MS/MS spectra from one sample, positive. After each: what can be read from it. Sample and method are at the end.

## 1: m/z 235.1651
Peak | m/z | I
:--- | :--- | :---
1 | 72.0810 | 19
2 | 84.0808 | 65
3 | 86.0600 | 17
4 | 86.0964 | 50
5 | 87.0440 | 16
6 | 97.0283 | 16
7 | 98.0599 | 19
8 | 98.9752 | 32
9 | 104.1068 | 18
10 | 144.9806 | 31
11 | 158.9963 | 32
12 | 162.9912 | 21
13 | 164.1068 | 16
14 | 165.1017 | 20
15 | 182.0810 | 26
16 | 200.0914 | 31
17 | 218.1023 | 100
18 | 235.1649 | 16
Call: C10H23N2O4+; most likely C10H22N2O4 as [M+H]+. No structure assigned. RT = 0.3 min

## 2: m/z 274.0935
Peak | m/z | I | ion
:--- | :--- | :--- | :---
1 | 70.0654 | 41 | C4H8N+
2 | 73.0286 | 16 | C3H5O2+
3 | 84.0808 | 47 | C5H10N+
4 | 85.0284 | 12 | C4H5O2+
5 | 97.0283 | 14 | C5H5O2+
6 | 112.9997 | 16 | 
7 | 116.0705 | 18 | C5H10NO2+
8 | 121.0282 | 35 | C7H5O2+
9 | 128.0704 | 10 | C6H10NO2+
10 | 130.0498 | 11 | C5H8NO3+
11 | 130.0862 | 24 | 
12 | 137.0456 | 100 | 
13 | 139.0499 | 11 | 
14 | 167.0339 | 16 | C8H7O4+
15 | 175.1189 | 17 | 
16 | 176.0335 | 11 | C9H6NO3+ (loss of C2H10O4)
17 | 185.0391 | 20 | 
18 | 197.0443 | 11 | C9H9O5+ (loss of C2H7NO2)
Call: Best ion formula, uncertain: C11H16NO7+. RT = 0.3 min

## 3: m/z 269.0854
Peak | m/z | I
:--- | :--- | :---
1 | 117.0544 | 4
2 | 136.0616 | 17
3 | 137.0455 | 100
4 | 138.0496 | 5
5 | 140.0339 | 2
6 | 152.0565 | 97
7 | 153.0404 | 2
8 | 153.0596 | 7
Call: [M+H]+ of C10H12N4O5, probably Inosine, O=c1nc[nH]c2c1ncn2C1OC(CO)C(O)C1O. RT = 0.4 min

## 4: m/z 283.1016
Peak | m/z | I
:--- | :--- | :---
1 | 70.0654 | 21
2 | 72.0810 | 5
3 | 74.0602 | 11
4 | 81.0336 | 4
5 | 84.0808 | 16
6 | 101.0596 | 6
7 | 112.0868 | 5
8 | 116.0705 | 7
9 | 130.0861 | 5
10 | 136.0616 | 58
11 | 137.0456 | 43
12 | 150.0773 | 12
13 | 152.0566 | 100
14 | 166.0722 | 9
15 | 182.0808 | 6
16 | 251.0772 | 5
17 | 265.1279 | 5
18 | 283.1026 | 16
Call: By mass alone: 116.0705 C5H10NO2+, 74.0602 C3H8NO+, 72.0810 C4H10N+, 70.0654 C4H8N+. RT = 0.5 min

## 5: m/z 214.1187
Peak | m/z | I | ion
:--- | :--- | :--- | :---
1 | 58.0656 | 18 | C3H8N+
2 | 70.0654 | 35 | C4H8N+
3 | 72.0810 | 54 | C4H10N+
4 | 84.0808 | 30 | C5H10N+
5 | 86.0600 | 6 | C4H8NO+
6 | 86.0964 | 20 | C5H12N+
7 | 87.0440 | 12 | C4H7O2+
8 | 116.0705 | 100 | C5H10NO2+ (loss of C4H6N2O)
9 | 125.0708 | 9 | C6H9N2O+ (loss of C3H7NO2)
10 | 126.0911 | 7 | C7H12NO+ (loss of C2H4N2O2)
11 | 138.1020 | 6 | C7H12N3+ (loss of C2H4O3)
12 | 151.0864 | 14 | C8H11N2O+ (loss of CH5NO2)
13 | 168.1130 | 51 | C8H14N3O+ (loss of CH2O2)
14 | 169.1163 | 6 | 
15 | 182.0923 | 20 | C8H12N3O2+ (loss of CH4O)
16 | 195.0762 | 12 | 
17 | 196.1081 | 42 | C9H14N3O2+ (loss of H2O)
18 | 214.1188 | 98 | C9H16N3O3+ (precursor)
Call: C9H16N3O3+; most likely C9H15N3O3 as [M+H]+. No structure assigned. RT = 0.5 min.
Candidates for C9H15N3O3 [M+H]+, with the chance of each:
CC(C)C(NC(=O)C=CC(=N)N)C(=O)O (in silico) 0.08
CC(CO)NC(Cc1cnc[nH]1)C(=O)O 0.03
none of these 0.89

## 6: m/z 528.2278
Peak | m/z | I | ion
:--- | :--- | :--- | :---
1 | 70.0654 | 45 | C4H8N+
2 | 72.0810 | 14 | C4H10N+
3 | 73.0286 | 23 | C3H5O2+
4 | 81.0336 | 15 | C5H5O+
5 | 84.0444 | 13 | C4H6NO+
6 | 84.0808 | 59 | C5H10N+
7 | 85.0285 | 12 | C4H5O2+
8 | 86.0964 | 20 | C5H12N+
9 | 97.0282 | 17 | C5H5O2+
10 | 110.0710 | 15 | 
11 | 116.0704 | 15 | C5H10NO2+
12 | 120.0808 | 18 | C8H10N+
13 | 130.0861 | 17 | 
14 | 166.0862 | 14 | C9H12NO2+
15 | 200.1276 | 34 | C10H18NO3+
16 | 218.1385 | 13 | C10H20NO4+
17 | 228.1226 | 22 | C11H18NO4+
18 | 246.1331 | 100 | C11H20NO5+
Call: Best ion formula, uncertain: C21H38NO14+. RT = 0.5 min

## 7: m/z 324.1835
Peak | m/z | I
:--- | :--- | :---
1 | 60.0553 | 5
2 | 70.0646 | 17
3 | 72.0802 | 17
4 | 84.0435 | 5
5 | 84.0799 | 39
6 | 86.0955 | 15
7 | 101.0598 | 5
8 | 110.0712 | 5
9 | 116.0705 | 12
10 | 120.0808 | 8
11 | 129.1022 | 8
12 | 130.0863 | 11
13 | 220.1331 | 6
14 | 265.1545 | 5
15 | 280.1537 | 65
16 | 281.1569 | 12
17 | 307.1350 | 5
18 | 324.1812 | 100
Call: By mass alone: 120.0808 C8H10N+, 116.0705 C5H10NO2+, 86.0955 C5H12N+, 84.0799 C5H10N+, 84.0435 C4H6NO+, 72.0802 C4H10N+, 70.0646 C4H8N+. RT = 0.5 min

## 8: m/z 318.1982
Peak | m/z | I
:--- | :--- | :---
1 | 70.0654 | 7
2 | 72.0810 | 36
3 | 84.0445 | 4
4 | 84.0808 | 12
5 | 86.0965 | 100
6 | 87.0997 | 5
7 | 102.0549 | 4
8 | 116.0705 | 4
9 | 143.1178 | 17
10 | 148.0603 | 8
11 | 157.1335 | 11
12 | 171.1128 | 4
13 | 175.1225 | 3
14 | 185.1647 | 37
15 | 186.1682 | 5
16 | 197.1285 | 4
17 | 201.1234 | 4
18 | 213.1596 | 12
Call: By mass alone: 86.0965 C5H12N+, 84.0808 C5H10N+, 72.0810 C4H10N+, 70.0654 C4H8N+. RT = 0.5 min

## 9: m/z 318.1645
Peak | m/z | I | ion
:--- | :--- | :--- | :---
1 | 70.0654 | 12 | C4H8N+
2 | 72.0810 | 39 | C4H10N+
3 | 84.0445 | 5 | C4H6NO+
4 | 84.0808 | 16 | C5H10N+
5 | 86.0965 | 100 | C5H12N+
6 | 87.0997 | 5 | 
7 | 102.0548 | 4 | C4H8NO2+
8 | 116.0705 | 7 | C5H10NO2+
9 | 130.0497 | 5 | C5H8NO3+
10 | 130.0861 | 4 | 
11 | 143.1178 | 25 | C7H15N2O+
12 | 148.0603 | 14 | C5H10NO4+
13 | 171.1125 | 6 | C8H15N2O2+
14 | 185.1647 | 36 | C10H21N2O+
15 | 201.1232 | 7 | C9H17N2O3+
16 | 205.0816 | 4 | C7H13N2O5+
17 | 213.1596 | 14 | C11H21N2O2+
18 | 229.1180 | 5 | C10H17N2O4+ (loss of C3H7NO2)
Call: [M+H]+ of C13H23N3O6; a weak lead is Leu-Gly-Glu, CC(C)CC(N)C(=O)NCC(=O)NC(CCC(=O)O)C(=O)O or something close to it. RT = 0.6 min

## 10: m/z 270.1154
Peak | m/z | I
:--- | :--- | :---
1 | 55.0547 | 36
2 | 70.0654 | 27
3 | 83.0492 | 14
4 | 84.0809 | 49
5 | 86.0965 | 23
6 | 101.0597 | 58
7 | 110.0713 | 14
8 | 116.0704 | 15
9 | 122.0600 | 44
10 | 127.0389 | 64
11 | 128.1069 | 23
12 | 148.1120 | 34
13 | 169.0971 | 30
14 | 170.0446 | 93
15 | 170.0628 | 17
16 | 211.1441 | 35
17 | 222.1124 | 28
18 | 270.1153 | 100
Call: Mass differences fit CH4S to 222.1124. By mass alone: 148.1120 C10H14N+, 116.0704 C5H10NO2+, 86.0965 C5H12N+, 84.0809 C5H10N+, 70.0654 C4H8N+, 55.0547 C4H7+. RT = 0.7 min

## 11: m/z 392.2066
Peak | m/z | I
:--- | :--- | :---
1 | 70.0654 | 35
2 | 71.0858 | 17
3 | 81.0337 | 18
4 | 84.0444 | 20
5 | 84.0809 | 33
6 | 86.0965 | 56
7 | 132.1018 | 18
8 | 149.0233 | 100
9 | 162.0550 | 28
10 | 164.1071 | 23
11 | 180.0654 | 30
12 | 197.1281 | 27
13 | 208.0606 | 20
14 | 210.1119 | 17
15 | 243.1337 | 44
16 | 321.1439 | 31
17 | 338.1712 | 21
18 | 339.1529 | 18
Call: By mass alone: 86.0965 C5H12N+, 84.0809 C5H10N+, 84.0444 C4H6NO+, 81.0337 C5H5O+, 71.0858 C5H11+, 70.0654 C4H8N+. RT = 0.7 min

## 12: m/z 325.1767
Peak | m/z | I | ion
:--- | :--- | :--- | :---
1 | 70.0654 | 58 | C4H8N+
2 | 72.0810 | 19 | C4H10N+
3 | 84.0445 | 14 | C4H6NO+
4 | 84.0809 | 75 | C5H10N+
5 | 86.0965 | 33 | C5H12N+
6 | 96.0445 | 16 | C5H6NO+
7 | 101.0597 | 16 | C5H9O2+
8 | 110.0714 | 12 | 
9 | 116.0704 | 23 | C5H10NO2+
10 | 120.0806 | 11 | C8H10N+
11 | 122.0712 | 58 | 
12 | 130.0861 | 18 | 
13 | 146.0273 | 11 | 
14 | 162.0220 | 42 | 
15 | 164.0374 | 11 | 
16 | 211.1447 | 11 | C11H19N2O2+
17 | 213.1231 | 37 | C10H17N2O3+
18 | 325.1758 | 100 | C16H25N2O5+ (precursor)
Call: Best ion formula, uncertain: C16H25N2O5+. The call may need more than this one scan. RT = 0.7 min

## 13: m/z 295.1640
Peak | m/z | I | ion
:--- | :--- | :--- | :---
1 | 84.0809 | 9 | C5H10N+
2 | 87.0315 | 5 | 
3 | 91.0542 | 7 | C7H7+
4 | 120.0807 | 35 | C8H10N+
5 | 126.0548 | 4 | C6H8NO2+
6 | 130.0650 | 6 | C9H8N+
7 | 131.0576 | 16 | 
8 | 132.0807 | 16 | C9H10N+
9 | 144.0807 | 10 | C10H10N+
10 | 156.0807 | 7 | C11H10N+
11 | 166.0862 | 10 | C9H12NO2+
12 | 178.0861 | 6 | C10H12NO2+
13 | 198.0911 | 8 | C13H12NO+ (loss of C2H11NO3)
14 | 216.1019 | 10 | C13H14NO2+ (loss of C2H9NO2)
15 | 234.1124 | 81 | C13H16NO3+ (loss of C2H7NO)
16 | 252.1226 | 11 | C13H18NO4+ (loss of C2H5N)
17 | 262.1070 | 41 | 
18 | 280.1173 | 100 | 
Call: Best ion formula, uncertain: C15H23N2O4+. This scan alone may not settle the call. RT = 0.7 min

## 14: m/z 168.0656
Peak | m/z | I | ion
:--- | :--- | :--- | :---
1 | 69.0702 | 57 | C5H9+ (loss of C3HNO3)
2 | 70.0654 | 7 | C4H8N+ (loss of C4H2O3)
3 | 84.9598 | 100 | 
4 | 95.0490 | 5 | C6H7O+ (loss of C2H3NO2)
5 | 96.0807 | 8 | C6H10N+ (loss of C2O3)
6 | 97.0649 | 4 | C6H9O+ (loss of C2HNO2)
7 | 102.9702 | 18 | 
8 | 112.0757 | 11 | C6H10NO+ (loss of C2O2)
9 | 116.9661 | 6 | 
10 | 120.9808 | 5 | 
11 | 122.0601 | 5 | C7H8NO+ (loss of CH2O2)
12 | 123.0440 | 58 | C7H7O2+ (loss of CH3NO)
13 | 140.0343 | 7 | C6H6NO3+ (loss of C2H4)
14 | 140.0705 | 54 | C7H10NO2+ (loss of CO)
15 | 141.0549 | 4 | C7H9O3+ (loss of HCN)
16 | 143.9967 | 5 | 
17 | 150.0549 | 5 | C8H8NO2+ (loss of H2O)
18 | 168.0654 | 17 | C8H10NO3+ (precursor)
Call: Best ion formula, uncertain: C8H10NO3+. RT = 0.8 min

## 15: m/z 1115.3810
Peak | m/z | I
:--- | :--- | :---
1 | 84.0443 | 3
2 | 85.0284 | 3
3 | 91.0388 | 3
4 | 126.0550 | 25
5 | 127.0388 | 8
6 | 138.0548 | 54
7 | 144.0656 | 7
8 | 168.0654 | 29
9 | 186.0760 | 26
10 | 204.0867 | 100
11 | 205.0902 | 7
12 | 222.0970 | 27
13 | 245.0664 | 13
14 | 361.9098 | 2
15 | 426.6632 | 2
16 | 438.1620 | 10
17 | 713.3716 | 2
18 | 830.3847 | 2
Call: By mass alone: 144.0656 C6H10NO3+, 126.0550 C6H8NO2+. RT = 0.8 min

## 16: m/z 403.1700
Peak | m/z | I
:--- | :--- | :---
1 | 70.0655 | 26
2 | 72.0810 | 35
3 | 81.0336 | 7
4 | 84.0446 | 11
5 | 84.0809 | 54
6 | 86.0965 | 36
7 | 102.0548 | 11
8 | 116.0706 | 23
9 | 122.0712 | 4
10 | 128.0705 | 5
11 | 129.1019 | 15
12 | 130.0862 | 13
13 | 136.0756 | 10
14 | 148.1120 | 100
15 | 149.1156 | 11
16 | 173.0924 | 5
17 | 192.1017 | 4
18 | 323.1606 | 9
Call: By mass alone: 148.1120 C10H14N+, 116.0706 C5H10NO2+, 102.0548 C4H8NO2+, 86.0965 C5H12N+, 84.0809 C5H10N+, 84.0446 C4H6NO+, 72.0810 C4H10N+, 70.0655 C4H8N+. Ranked ion formulas (unconfirmed): C17H27N2O9+ (93% of fragment height). RT = 0.8 min

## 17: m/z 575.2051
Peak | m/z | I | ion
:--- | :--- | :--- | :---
1 | 70.0654 | 30 | C4H8N+
2 | 72.0810 | 33 | C4H10N+
3 | 84.0444 | 12 | C4H6NO+
4 | 84.0806 | 40 | C5H10N+
5 | 85.0286 | 24 | C4H5O2+
6 | 86.0965 | 100 | C5H12N+
7 | 110.0710 | 8 | 
8 | 116.0703 | 14 | C5H10NO2+
9 | 130.0860 | 13 | 
10 | 138.0546 | 28 | C7H8NO2+
11 | 226.0677 | 43 | C8H13NNaO5+
12 | 244.0786 | 10 | C8H15NNaO6+
13 | 270.1922 | 8 | 
14 | 300.1040 | 8 | C11H19NNaO7+
15 | 351.1147 | 10 | 
16 | 372.1274 | 10 | 
17 | 503.1821 | 12 | C19H32N2NaO12+ (loss of C3H4O2)
18 | 575.2064 | 26 | C22H36N2NaO14+ (precursor)
Call: C22H36N2NaO14+; most likely C22H36N2O14 as [M+Na]+. No structure assigned. This ion alone may not settle the call. RT = 0.9 min

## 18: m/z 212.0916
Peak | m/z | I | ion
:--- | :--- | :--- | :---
1 | 55.0548 | 12 | C4H7+
2 | 69.0701 | 18 | C5H9+
3 | 70.0655 | 30 | C4H8N+
4 | 72.0811 | 61 | C4H10N+
5 | 82.0654 | 20 | C5H8N+
6 | 84.0808 | 80 | C5H10N+
7 | 85.0285 | 11 | C4H5O2+
8 | 86.0965 | 100 | 
9 | 88.0758 | 27 | C4H10NO+
10 | 112.0392 | 43 | C5H6NO2+
11 | 126.0548 | 33 | C6H8NO2+ (loss of C4H6O2)
12 | 149.0600 | 17 | C9H9O2+ (loss of CH5NO2)
13 | 166.0495 | 15 | C8H8NO3+ (loss of C2H6O)
14 | 166.0862 | 40 | C9H12NO2+ (loss of CH2O2)
15 | 185.1645 | 11 | 
16 | 194.0807 | 70 | C10H12NO3+ (loss of H2O)
17 | 196.0240 | 16 | 
18 | 212.0912 | 85 | C10H14NO4+ (precursor)
Call: The ion is C10H14NO4+. RT = 0.9 min

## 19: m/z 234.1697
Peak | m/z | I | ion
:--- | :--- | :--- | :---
1 | 55.0547 | 10 | C4H7+
2 | 72.0810 | 31 | C4H10N+
3 | 73.0844 | 12 | 
4 | 74.0603 | 5 | C3H8NO+
5 | 83.0493 | 6 | C5H7O+
6 | 84.0809 | 19 | C5H10N+
7 | 86.0965 | 23 | C5H12N+
8 | 87.0997 | 7 | 
9 | 100.1120 | 6 | C6H14N+
10 | 101.0597 | 13 | C5H9O2+
11 | 113.9635 | 10 | 
12 | 120.0808 | 11 | C8H10N+
13 | 133.0758 | 22 | 
14 | 135.0553 | 11 | 
15 | 160.0969 | 5 | C7H14NO3+ (loss of C4H10O)
16 | 164.0741 | 5 | 
17 | 216.1595 | 100 | C11H22NO3+ (loss of H2O)
18 | 217.1631 | 11 | 
Call: C11H24NO4+; most likely C11H23NO4 as [M+H]+. No structure assigned. RT = 0.9 min

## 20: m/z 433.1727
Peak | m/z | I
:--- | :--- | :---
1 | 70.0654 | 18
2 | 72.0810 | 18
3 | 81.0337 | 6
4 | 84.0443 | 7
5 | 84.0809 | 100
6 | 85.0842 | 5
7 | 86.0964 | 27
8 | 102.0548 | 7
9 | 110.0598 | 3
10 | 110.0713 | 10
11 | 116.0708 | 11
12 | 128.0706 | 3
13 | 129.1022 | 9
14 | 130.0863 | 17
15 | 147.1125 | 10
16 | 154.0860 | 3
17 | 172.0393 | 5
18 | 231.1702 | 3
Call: By mass alone: 147.1125 C6H15N2O2+, 116.0708 C5H10NO2+, 102.0548 C4H8NO2+, 86.0964 C5H12N+, 84.0809 C5H10N+, 84.0443 C4H6NO+, 81.0337 C5H5O+, 72.0810 C4H10N+, 70.0654 C4H8N+. RT = 0.9 min

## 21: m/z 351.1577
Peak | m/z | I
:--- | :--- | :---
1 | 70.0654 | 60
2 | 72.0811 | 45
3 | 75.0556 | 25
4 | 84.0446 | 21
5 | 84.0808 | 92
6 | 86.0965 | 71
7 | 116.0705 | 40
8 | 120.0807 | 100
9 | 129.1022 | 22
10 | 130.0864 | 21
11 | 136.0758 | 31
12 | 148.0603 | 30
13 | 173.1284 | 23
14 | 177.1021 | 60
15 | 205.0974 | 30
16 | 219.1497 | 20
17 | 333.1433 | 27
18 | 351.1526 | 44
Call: By mass alone: 136.0758 C8H10NO+, 120.0807 C8H10N+, 116.0705 C5H10NO2+, 86.0965 C5H12N+, 84.0808 C5H10N+, 84.0446 C4H6NO+, 75.0556 C2H7N2O+, 72.0811 C4H10N+, 70.0654 C4H8N+. Ranked ion formulas (unconfirmed): C14H27N2O6S+ (89% of fragment height). RT = 1.0 min

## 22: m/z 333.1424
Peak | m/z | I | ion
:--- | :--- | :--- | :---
1 | 70.0655 | 21 | C4H8N+
2 | 72.0810 | 44 | C4H10N+
3 | 84.0445 | 11 | C4H6NO+
4 | 84.0808 | 37 | C5H10N+
5 | 86.0965 | 100 | C5H12N+
6 | 110.0711 | 10 | 
7 | 114.0549 | 10 | C5H8NO2+
8 | 116.0706 | 16 | C5H10NO2+
9 | 128.0706 | 22 | C6H10NO2+
10 | 129.1019 | 10 | C6H13N2O+
11 | 130.0862 | 11 | 
12 | 132.1020 | 10 | C6H14NO2+
13 | 149.0597 | 20 | C9H9O2+
14 | 185.1649 | 39 | 
15 | 202.0863 | 27 | C12H12NO2+
16 | 213.1594 | 18 | C11H21N2O2+
17 | 245.1247 | 10 | C12H18N2NaO2+ (loss of C3H4O3)
18 | 333.1429 | 51 | C15H22N2NaO5+ (precursor)
Call: Best ion formula, uncertain: C15H22N2NaO5+. This ion alone may not settle the call. RT = 1.0 min

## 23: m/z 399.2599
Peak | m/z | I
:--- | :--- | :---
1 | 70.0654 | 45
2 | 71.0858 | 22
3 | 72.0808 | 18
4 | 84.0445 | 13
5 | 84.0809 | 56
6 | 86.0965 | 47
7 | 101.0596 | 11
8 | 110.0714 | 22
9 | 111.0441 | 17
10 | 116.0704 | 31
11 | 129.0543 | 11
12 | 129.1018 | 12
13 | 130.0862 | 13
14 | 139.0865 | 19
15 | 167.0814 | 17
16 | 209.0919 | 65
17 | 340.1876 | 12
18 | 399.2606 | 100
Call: Mass differences fit C3H9N to 340.1876. By mass alone: 116.0704 C5H10NO2+, 86.0965 C5H12N+, 84.0809 C5H10N+, 84.0445 C4H6NO+, 72.0808 C4H10N+, 71.0858 C5H11+, 70.0654 C4H8N+. Ranked ion formulas (unconfirmed): C19H35N4O5+ (100% of fragment height). RT = 1.1 min

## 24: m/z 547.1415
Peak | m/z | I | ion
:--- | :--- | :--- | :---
1 | 69.0337 | 5 | C4H5O+
2 | 70.0654 | 6 | C4H8N+
3 | 72.0809 | 6 | C4H10N+
4 | 81.0336 | 100 | C5H5O+
5 | 82.0369 | 6 | 
6 | 84.0444 | 2 | 
7 | 84.0808 | 8 | C5H10N+
8 | 86.0963 | 10 | C5H12N+
9 | 99.0440 | 6 | C5H7O2+
10 | 127.0500 | 28 | C5H7N2O2+
11 | 129.1018 | 2 | 
12 | 136.0754 | 3 | 
13 | 190.0495 | 2 | 
14 | 207.0763 | 11 | C10H11N2O3+
15 | 225.0868 | 30 | C10H13N2O4+
Call: [M+H]+ of C20H27N4O12P; best candidate, uncertain: Cc1cn(C2CC(O)C(COP(=O)(O)OC3CC(n4cc(C)c(=O)[nH]c4=O)OC3CO)O2)c(=O)[nH]c1=O. RT = 1.3 min

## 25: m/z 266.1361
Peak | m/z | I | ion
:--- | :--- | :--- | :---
1 | 55.0547 | 20 | C4H7+
2 | 70.0654 | 56 | C4H8N+
3 | 72.0810 | 30 | C4H10N+
4 | 84.0808 | 99 | C5H10N+
5 | 86.0965 | 96 | C5H12N+
6 | 112.0759 | 28 | C6H10NO+
7 | 113.9638 | 36 | 
8 | 116.0703 | 25 | C5H10NO2+
9 | 120.0805 | 23 | C8H10N+
10 | 122.0713 | 60 | 
11 | 129.1019 | 32 | 
12 | 130.0862 | 100 | 
13 | 136.0754 | 25 | C8H10NO+
14 | 148.0753 | 22 | C9H10NO+
15 | 162.0910 | 31 | C10H12NO+
16 | 202.0859 | 42 | C12H12NO2+ (loss of C2H8O2)
17 | 249.1253 | 24 | 
18 | 266.1394 | 47 | C14H20NO4+ (precursor)
Call: Best ion formula, uncertain: C14H20NO4+. The call may need more than this one scan. RT = 1.3 min

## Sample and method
Sample origin: Mus musculus
Acquired on: Q Exactive
Preparation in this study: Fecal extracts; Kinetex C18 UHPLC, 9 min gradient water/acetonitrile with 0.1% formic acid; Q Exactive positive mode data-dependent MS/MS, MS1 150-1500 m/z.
Method: C18 UHPLC, Q Exactive, positive mode
Material: feces
Strain: C57BL/6N
Data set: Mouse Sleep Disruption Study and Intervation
